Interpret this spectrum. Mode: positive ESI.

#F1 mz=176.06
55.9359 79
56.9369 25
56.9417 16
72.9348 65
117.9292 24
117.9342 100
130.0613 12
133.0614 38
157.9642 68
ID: Likely inorganic or metal-containing ion. A better scan would help confirm this. Retention 583 s.

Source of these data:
Source: Mus musculus
MS platform: ABI Sciex 5600 TripleTOF
Material: serum
Genotype: Ahr heterozygous (Ahr+/-)
Treatment: none (chow diet)
Title: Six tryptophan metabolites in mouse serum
